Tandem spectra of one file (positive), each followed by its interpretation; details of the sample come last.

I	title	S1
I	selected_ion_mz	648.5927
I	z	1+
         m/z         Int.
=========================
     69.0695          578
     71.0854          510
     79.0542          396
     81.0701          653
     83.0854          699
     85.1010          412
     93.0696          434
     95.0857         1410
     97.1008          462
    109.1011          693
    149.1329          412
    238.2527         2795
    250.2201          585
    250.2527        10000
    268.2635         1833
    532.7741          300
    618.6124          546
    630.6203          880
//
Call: Ion formula probably C41H78NO4+. Retention time: 1075 s. Collision energy 30.
Fragment ions: 268.2635 = C17H34NO+; 250.2527 = C17H32N+; 238.2527 = C16H32N+; 149.1329 = C11H17+; 109.1011 = C8H13+; 97.1008 = C7H13+; 95.0857 = C7H11+; 93.0696 = C7H9+; 85.1010 = C6H13+; 83.0854 = C6H11+; 81.0701 = C6H9+; 71.0854 = C5H11+; 69.0695 = C5H9+

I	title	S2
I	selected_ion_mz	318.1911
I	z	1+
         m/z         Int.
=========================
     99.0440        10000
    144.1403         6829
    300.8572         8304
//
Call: The ion is C15H28NO6+. This scan alone may not settle the call. Retention time: 1073 s. Collision energy 30.

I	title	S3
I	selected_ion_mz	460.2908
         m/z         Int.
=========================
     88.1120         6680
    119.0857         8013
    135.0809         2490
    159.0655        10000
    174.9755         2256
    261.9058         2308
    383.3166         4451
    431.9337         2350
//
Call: Low-mass fragments fit 119.0857 C9H11+, 88.1120 C5H14N+. The spectrum may be mixed. Retention time: 1074 s. Collision energy 30.

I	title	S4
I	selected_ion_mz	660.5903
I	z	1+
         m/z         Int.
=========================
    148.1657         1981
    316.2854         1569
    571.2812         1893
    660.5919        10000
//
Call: Ion formula probably C40H79NNaO4+. Another ion of the same compound would help confirm this. Retention time: 1074 s. Collision energy 30.

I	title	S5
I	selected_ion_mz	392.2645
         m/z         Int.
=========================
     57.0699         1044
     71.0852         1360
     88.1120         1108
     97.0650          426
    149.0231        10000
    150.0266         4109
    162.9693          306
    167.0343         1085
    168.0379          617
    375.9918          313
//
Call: Ion formula probably C19H38NO7+. Another ion of the same compound would help confirm this. The spectrum may be mixed. Retention time: 1073 s. Collision energy 30.
Fragment ions: 167.0343 = C8H7O4+; 149.0231 = C8H5O3+; 97.0650 = C6H9O+; 88.1120 = C5H14N+; 71.0852 = C5H11+; 57.0699 = C4H9+

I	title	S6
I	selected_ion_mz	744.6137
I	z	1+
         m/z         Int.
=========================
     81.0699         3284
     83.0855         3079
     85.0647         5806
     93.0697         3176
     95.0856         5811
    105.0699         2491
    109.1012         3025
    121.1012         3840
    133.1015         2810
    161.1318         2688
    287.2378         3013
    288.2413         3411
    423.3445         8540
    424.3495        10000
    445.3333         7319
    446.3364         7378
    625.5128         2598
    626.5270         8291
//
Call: Ion formula probably C46H82NO6+. Retention time: 1074 s. Collision energy 30.
Fragment ions: 626.5270 = C44H68NO+ (C2H14O5 lost); 161.1318 = C12H17+; 133.1015 = C10H13+; 121.1012 = C9H13+; 109.1012 = C8H13+; 105.0699 = C8H9+; 95.0856 = C7H11+; 93.0697 = C7H9+; 85.0647 = C5H9O+; 83.0855 = C6H11+; 81.0699 = C6H9+

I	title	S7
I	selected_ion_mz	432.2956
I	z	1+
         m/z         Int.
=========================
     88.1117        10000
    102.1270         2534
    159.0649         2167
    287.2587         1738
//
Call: Ion formula probably C22H42NO7+. The spectrum may be mixed. Retention time: 1076 s. Collision energy 30.
Structure candidates for C22H38O7 [M+NH4]+, most likely first: Ascorbyl palmitate, CCCCCCCCCCCCCCCC(=O)OCC(O)C1OC(=O)C(O)=C1O, p=14%; not listed, p=86%
Fragment ions: 159.0649 = C7H11O4+; 102.1270 = C6H16N+; 88.1117 = C5H14N+

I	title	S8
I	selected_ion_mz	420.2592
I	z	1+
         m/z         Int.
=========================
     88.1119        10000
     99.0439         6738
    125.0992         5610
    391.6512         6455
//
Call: Ion formula probably C20H38NO8+. This scan alone may not settle the call. Retention time: 1075 s. Collision energy 30.
Fragment ions: 99.0439 = C5H7O2+; 88.1119 = C5H14N+

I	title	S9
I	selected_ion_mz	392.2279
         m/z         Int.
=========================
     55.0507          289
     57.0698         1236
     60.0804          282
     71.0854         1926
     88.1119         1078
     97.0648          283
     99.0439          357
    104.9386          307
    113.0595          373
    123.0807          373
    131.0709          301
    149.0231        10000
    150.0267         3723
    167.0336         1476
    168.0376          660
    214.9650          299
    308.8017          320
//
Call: Ion formula probably C18H34NO8+. This spectrum alone may not be enough to confirm it. The spectrum may be mixed. Retention time: 1074 s. Collision energy 30.
Fragment ions: 167.0336 = C8H7O4+; 149.0231 = C8H5O3+; 71.0854 = C5H11+; 57.0698 = C4H9+

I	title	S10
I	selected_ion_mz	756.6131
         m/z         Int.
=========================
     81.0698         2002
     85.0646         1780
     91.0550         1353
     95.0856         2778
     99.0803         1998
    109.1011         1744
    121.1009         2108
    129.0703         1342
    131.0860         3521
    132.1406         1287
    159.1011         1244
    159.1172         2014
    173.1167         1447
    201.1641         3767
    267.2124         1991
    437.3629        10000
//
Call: Ion formula probably C47H82NO6+. Retention time: 1075 s. Collision energy 30.
Fragment ions: 437.3629 = C27H49O4+; 201.1641 = C15H21+; 173.1167 = C9H17O3+; 159.1172 = C12H15+; 159.1011 = C8H15O3+; 131.0860 = C10H11+; 129.0703 = C10H9+; 121.1009 = C9H13+; 109.1011 = C8H13+; 99.0803 = C6H11O+; 95.0856 = C7H11+; 91.0550 = C7H7+; 85.0646 = C5H9O+; 81.0698 = C6H9+

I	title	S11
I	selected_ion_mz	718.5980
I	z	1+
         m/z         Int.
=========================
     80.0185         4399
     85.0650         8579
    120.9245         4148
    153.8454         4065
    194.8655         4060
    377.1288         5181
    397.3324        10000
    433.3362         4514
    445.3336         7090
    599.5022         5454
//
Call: Ion formula probably C44H80NO6+. This scan alone may not settle the call. Retention time: 1074 s. Collision energy 30.

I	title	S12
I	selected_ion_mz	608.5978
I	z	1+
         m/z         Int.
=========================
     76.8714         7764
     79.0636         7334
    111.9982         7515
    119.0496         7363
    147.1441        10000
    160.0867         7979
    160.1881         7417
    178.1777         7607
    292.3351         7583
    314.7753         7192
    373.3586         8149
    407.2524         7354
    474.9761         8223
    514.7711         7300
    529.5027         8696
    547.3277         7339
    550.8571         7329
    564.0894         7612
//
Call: The ion is C39H78NO3+. This scan alone may not settle the call. Much of the strong signal is not assigned to this ion. Retention time: 1073 s. Collision energy 30.

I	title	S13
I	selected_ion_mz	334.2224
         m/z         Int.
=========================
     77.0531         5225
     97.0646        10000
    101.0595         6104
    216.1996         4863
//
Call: Ion formula probably C16H32NO6+. The spectrum may be mixed. Retention time: 1074 s. Collision energy 30.
Fragment ions: 101.0595 = C5H9O2+; 97.0646 = C6H9O+

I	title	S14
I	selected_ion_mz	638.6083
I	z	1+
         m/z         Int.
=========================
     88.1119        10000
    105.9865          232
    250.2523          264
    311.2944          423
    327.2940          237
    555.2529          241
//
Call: Ion formula probably C40H80NO4+. Retention time: 1073 s. Collision energy 30.
Fragment ions: 311.2944 = C20H39O2+; 88.1119 = C5H14N+

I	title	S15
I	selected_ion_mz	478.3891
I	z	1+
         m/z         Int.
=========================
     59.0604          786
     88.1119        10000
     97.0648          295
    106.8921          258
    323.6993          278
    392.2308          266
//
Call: Ion formula probably C29H52NO4+. Retention time: 1075 s. Collision energy 30.
Fragment ions: 88.1119 = C5H14N+

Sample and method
Source: Caenorhabditis elegans
Mass spectrometer: Thermo Orbitrap ID-X Tribrid
Sample: material: whole worms (day 1 adults); time: day 1 adult; genotype: wild type; medium: NGM plates with OP50, 51 mM NaCl; method: positive mode lipidomics, C18; sample source: C.Elegans tissue
Project: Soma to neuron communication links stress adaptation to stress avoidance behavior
